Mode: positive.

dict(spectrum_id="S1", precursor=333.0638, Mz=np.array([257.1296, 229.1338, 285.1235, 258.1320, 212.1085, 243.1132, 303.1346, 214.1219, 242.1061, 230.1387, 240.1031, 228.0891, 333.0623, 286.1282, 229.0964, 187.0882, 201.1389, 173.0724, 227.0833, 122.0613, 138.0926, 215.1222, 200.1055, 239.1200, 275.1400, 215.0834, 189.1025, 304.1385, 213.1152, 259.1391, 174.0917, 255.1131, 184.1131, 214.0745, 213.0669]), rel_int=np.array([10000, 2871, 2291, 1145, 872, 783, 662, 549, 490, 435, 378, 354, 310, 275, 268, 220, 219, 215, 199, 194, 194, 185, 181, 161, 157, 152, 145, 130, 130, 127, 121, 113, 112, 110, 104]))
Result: Ion formula C12H14N4NaO4S+; adduct and structure open. Another ion of the same compound would help confirm this. Some main peaks are unassigned, so the spectrum may be mixed. Elutes at 3.9 min.

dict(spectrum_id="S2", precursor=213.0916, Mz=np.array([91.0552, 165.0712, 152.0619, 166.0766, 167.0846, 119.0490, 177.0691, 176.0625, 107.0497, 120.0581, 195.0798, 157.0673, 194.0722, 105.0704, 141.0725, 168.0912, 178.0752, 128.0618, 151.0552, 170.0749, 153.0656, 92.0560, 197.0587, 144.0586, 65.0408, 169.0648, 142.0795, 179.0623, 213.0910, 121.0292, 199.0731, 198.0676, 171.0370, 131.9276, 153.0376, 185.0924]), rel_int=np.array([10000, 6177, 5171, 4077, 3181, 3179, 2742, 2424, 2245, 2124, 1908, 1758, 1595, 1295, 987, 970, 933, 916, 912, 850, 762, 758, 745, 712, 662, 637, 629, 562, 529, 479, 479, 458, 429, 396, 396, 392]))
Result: C14H13O2+; most likely C14H12O2 as [M+H]+. No structure assigned. (p = 0.90). Elutes at 3.9 min.
Fragment ions: 213.0910: C14H13O2+ precursor; 169.0648: C12H9O+ (C2H4O lost); 165.0712: C13H9+ (CH4O2 lost); 151.0552: C12H7+ (C2H6O2 lost); 121.0292: C7H5O2+ (C7H8 lost); 119.0490: C8H7O+ (C6H6O lost); 107.0497: C7H7O+; 105.0704: C8H9+; 91.0552: C7H7+
Possible structures for C14H12O2 [M+H]+ (probability): 3-[(E)-2-(4-hydroxyphenyl)ethenyl]phenol, Oc1ccc(C=Cc2cccc(O)c2)cc1, p=8%; stilbene-4,4'-diol, Oc1ccc(C=Cc2ccc(O)cc2)cc1, p=7%; other, p=85%

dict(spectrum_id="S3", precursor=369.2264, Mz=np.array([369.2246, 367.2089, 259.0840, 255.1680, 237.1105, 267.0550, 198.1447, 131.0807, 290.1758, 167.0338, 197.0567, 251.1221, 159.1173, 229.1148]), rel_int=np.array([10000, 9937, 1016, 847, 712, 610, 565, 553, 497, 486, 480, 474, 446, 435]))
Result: Best ion formula, uncertain: C18H34NaO6+. Elutes at 4.0 min.

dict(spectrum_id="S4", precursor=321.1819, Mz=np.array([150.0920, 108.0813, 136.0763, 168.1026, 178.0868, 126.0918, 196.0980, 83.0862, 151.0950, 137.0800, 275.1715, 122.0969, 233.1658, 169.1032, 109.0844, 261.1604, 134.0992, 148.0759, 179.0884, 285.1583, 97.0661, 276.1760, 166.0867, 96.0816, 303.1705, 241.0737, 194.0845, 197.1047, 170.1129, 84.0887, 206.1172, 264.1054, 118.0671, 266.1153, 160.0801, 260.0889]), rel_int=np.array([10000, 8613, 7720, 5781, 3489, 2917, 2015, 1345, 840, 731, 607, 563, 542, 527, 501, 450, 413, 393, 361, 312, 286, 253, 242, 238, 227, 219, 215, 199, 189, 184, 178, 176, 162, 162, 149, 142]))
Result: C17H25N2O4+; most likely C17H24N2O4 as [M+H]+. No structure assigned. (p = 0.90). Elutes at 4.0 min.
Fragment ions: 261.1604: C15H21N2O2+ (C2H4O2 lost); 233.1658: C14H21N2O+ (C3H4O3 lost); 196.0980: C10H14NO3+; 178.0868: C10H12NO2+; 168.1026: C9H14NO2+; 150.0920: C9H12NO+; 136.0763: C8H10NO+; 126.0918: C7H12NO+; 122.0969: C8H12N+; 108.0813: C7H10N+; 83.0862: C6H11+

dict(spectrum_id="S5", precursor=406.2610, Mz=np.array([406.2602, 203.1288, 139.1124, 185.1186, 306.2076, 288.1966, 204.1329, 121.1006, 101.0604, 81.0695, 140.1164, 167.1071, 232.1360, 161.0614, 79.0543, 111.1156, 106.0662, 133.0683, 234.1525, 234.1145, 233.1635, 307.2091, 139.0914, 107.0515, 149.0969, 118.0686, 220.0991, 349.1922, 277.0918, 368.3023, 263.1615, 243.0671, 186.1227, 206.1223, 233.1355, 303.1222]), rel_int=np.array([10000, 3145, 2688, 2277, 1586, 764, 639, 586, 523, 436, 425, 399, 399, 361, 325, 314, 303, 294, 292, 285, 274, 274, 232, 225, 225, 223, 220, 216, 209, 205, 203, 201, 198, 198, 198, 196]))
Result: Best ion formula, uncertain: C23H36NO5+. A better scan would help confirm this. (p = 0.66). Elutes at 4.0 min.
Fragment ions: 406.2602: C23H36NO5+ precursor; 306.2076: C18H28NO3+; 288.1966: C18H26NO2+; 234.1145: C13H16NO3+; 232.1360: C14H18NO2+; 220.0991: C12H14NO3+; 203.1288: C10H19O4+; 185.1186: C10H17O3+; 167.1071: C10H15O2+; 161.0614: C10H9O2+; 149.0969: C10H13O+; 139.1124: C9H15O+; 121.1006: C9H13+; 106.0662: C7H8N+; 101.0604: C5H9O2+; 81.0695: C6H9+; 79.0543: C6H7+

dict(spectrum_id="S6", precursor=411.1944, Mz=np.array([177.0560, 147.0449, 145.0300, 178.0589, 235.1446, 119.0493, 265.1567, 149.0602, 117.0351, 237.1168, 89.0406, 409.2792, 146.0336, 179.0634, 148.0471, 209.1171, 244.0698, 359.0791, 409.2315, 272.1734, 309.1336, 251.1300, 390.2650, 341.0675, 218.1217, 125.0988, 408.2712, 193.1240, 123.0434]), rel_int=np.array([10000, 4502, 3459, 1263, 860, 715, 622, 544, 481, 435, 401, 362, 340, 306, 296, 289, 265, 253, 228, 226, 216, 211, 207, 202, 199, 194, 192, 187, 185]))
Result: Likely COc1cc(C=CC(=O)NCCCCNC(=O)C=Cc2ccc(O)cc2)ccc1O (C23H26N2O5, [M+H]+). Likely class: Cinnamic acids and derivatives. (p = 0.71). Elutes at 4.1 min.
Fragment ions: 265.1567: C14H21N2O3+; 235.1446: C13H19N2O2+ from *NCCCCNC(=O)C=Cc1ccc(O)cc1; 177.0560: C10H9O3+ feruloyl acylium; 149.0602: C9H9O2+; 147.0449: C9H7O2+ coumaroyl acylium; 145.0300: C9H5O2+; 119.0493: C8H7O+ from *C=Cc1ccc(O)cc1; 117.0351: C8H5O+
Possible structures for C23H26N2O5 [M+H]+ (probability): COc1cc(C=CC(=O)NCCCCNC(=O)C=Cc2ccc(O)cc2)ccc1O, p=71%; Coumaroyl feruloylputrescine, COc1cc(C=CC(=O)N(CCCCN)C(=O)C=Cc2ccc(O)cc2)ccc1O, p=4%; other, p=25%

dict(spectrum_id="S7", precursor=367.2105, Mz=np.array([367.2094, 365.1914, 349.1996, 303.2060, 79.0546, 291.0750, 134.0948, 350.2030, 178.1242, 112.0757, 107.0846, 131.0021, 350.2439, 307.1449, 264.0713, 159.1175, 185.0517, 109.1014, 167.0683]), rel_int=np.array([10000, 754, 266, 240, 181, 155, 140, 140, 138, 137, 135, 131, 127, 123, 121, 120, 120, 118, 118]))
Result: Best ion formula, uncertain: C18H32NaO6+. A better scan would help confirm this. Elutes at 4.1 min.

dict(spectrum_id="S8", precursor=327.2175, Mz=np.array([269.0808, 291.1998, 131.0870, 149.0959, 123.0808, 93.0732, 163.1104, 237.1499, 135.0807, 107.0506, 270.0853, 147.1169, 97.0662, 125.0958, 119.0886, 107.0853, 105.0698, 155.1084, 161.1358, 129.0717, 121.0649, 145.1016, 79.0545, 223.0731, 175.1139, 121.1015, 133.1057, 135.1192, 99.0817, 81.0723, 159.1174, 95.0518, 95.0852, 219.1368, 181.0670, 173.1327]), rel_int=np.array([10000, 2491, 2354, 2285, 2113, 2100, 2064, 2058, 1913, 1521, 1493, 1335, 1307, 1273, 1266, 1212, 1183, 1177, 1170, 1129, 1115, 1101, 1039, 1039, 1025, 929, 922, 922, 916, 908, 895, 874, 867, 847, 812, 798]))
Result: Best ion formula, uncertain: C18H31O5+. (p = 0.78). Elutes at 4.1 min.
Fragment ions: 237.1499: C14H21O3+ (C4H10O2 lost); 175.1139: C12H15O+; 173.1327: C13H17+; 159.1174: C12H15+; 155.1084: C9H15O2+; 149.0959: C10H13O+; 147.1169: C11H15+; 145.1016: C11H13+; 135.0807: C9H11O+; 131.0870: C10H11+; 129.0717: C10H9+; 125.0958: C8H13O+; 123.0808: C8H11O+; 121.1015: C9H13+; 121.0649: C8H9O+; 107.0853: C8H11+; 107.0506: C7H7O+; 105.0698: C8H9+; 99.0817: C6H11O+; 97.0662: C6H9O+; 95.0852: C7H11+; 79.0545: C6H7+

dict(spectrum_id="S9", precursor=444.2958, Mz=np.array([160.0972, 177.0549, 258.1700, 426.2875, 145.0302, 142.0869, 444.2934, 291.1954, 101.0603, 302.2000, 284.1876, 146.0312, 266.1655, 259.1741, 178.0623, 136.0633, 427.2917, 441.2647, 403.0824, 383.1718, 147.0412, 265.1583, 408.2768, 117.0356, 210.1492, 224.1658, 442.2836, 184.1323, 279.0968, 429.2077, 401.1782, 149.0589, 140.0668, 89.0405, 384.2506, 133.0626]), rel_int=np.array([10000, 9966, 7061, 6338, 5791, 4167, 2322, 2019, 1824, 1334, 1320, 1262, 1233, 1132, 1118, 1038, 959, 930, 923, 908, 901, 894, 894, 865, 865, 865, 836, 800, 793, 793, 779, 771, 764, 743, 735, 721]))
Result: Ion formula C23H42NO7+; adduct and structure open. A better scan would help confirm this. (p = 0.95). Elutes at 4.1 min.
Fragment ions: 444.2934: C23H42NO7+ precursor; 426.2875: C23H40NO6+ (H2O lost); 408.2768: C23H38NO5+ (2 H2O lost); 302.2000: C15H28NO5+; 284.1876: C15H26NO4+; 258.1700: C13H24NO4+; 224.1658: C13H22NO2+; 210.1492: C12H20NO2+; 177.0549: C10H9O3+; 160.0972: C7H14NO3+; 145.0302: C9H5O2+; 142.0869: C7H12NO2+; 101.0603: C5H9O2+

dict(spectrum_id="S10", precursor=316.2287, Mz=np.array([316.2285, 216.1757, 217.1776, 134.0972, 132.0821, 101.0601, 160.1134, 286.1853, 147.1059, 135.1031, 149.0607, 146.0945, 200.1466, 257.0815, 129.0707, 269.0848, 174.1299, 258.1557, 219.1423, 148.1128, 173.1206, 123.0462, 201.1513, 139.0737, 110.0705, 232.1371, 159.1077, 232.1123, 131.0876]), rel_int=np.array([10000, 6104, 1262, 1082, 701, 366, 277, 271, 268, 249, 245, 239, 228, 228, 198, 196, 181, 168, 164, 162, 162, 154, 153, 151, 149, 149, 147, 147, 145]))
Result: Ion formula C20H30NO2+; adduct and structure open. A better scan would help confirm this. (p = 0.92). Elutes at 4.1 min.
Fragment ions: 316.2285: C20H30NO2+ precursor; 216.1757: C15H22N+; 160.1134: C11H14N+; 149.0607: C9H9O2+; 134.0972: C9H12N+; 132.0821: C9H10N+; 101.0601: C5H9O2+

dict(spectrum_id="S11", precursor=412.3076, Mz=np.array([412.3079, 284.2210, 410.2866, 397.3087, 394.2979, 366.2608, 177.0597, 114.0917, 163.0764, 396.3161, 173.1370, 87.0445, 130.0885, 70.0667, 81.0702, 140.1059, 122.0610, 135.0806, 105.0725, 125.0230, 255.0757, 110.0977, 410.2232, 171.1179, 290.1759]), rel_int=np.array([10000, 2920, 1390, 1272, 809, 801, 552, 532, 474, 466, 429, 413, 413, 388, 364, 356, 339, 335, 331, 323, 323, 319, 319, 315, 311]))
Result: Best ion formula, uncertain: C23H42NO5+. A better scan would help confirm this. Elutes at 4.2 min.

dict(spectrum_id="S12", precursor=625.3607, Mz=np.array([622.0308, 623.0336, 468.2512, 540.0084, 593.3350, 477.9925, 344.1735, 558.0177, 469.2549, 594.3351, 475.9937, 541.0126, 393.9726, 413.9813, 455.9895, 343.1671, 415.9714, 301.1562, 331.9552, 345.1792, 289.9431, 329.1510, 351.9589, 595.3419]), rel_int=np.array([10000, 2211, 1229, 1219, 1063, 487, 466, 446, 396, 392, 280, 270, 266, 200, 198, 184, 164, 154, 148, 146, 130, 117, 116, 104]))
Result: Ion formula C34H49N4O7+; adduct and structure open. A better scan would help confirm this. Some main peaks are unassigned, so the spectrum may be mixed. Elutes at 4.2 min.

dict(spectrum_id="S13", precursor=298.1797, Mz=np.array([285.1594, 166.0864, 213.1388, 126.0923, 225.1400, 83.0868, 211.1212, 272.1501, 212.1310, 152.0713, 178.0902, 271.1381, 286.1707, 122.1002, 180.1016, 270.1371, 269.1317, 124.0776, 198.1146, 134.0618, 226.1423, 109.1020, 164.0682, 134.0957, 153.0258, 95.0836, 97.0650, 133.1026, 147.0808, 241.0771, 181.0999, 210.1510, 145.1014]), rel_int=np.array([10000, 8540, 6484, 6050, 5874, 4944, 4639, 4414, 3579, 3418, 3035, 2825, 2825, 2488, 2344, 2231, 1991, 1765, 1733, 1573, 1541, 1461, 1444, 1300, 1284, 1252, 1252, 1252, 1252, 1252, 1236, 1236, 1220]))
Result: Low-mass fragments fit 133.1026 C10H13+, 109.1020 C8H13+, 83.0868 C6H11+. No confident formula. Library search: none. Elutes at 4.2 min.

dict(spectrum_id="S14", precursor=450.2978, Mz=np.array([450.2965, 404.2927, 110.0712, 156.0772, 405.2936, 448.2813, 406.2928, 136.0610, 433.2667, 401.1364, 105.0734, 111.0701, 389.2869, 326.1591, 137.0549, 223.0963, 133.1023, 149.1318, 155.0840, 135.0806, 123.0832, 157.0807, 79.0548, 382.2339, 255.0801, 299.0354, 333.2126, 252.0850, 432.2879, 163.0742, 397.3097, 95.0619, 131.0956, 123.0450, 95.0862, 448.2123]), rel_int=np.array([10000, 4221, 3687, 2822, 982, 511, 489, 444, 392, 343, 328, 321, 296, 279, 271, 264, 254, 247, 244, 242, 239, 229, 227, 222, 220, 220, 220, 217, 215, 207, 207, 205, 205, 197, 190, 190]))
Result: C24H40N3O5+; most likely C24H39N3O5 as [M+H]+. No structure assigned. Likely class: Carboxylic acids and derivatives. (p = 0.76). Elutes at 4.2 min.
Fragment ions: 450.2965: C24H40N3O5+ precursor; 432.2879: C24H38N3O4+ (H2O lost); 404.2927: C23H38N3O3+ (CH2O2 lost); 382.2339: C19H32N3O5+ (C5H8 lost); 156.0772: C6H10N3O2+; 136.0610: C4H10NO4+; 135.0806: C9H11O+; 133.1023: C10H13+; 123.0450: C7H7O2+; 110.0712: C5H8N3+; 95.0862: C7H11+; 95.0619: C5H7N2+; 79.0548: C6H7+

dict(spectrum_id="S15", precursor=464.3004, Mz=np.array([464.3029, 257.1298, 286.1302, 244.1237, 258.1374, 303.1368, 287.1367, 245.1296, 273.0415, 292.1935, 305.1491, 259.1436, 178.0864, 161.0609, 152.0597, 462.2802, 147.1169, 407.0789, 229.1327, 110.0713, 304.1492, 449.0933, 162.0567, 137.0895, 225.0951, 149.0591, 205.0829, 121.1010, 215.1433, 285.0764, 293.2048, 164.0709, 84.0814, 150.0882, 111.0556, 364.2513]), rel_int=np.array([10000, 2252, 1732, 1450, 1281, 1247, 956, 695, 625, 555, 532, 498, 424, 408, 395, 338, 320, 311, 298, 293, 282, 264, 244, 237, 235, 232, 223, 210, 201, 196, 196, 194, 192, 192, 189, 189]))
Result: Best ion formula, uncertain: C26H42NO6+. A better scan would help confirm this. Elutes at 4.3 min.

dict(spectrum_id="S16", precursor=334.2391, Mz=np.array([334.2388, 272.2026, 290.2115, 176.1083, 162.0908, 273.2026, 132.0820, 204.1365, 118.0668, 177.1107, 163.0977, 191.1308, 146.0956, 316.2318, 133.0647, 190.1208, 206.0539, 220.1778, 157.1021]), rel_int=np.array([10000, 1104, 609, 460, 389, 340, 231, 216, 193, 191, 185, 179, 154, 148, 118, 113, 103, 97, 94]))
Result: C20H32NO3+; most likely C20H31NO3 as [M+H]+. No structure assigned. (p = 0.84). Elutes at 4.3 min.
Fragment ions: 334.2388: C20H32NO3+ precursor; 290.2115: C18H28NO2+ (C2H4O lost); 272.2026: C18H26NO+ (C2H6O2 lost); 176.1083: C11H14NO+; 162.0908: C10H12NO+; 157.1021: C12H13+; 133.0647: C9H9O+; 132.0820: C9H10N+; 118.0668: C8H8N+

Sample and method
Organism: Ceratotherium simum simum
Mass spectrometer: maXis
Preparation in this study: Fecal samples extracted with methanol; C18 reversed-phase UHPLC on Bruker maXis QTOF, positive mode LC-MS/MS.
Sample metadata: extract: methanol; material: feces; method: C18 UHPLC, Bruker maXis QTOF, positive mode
Title: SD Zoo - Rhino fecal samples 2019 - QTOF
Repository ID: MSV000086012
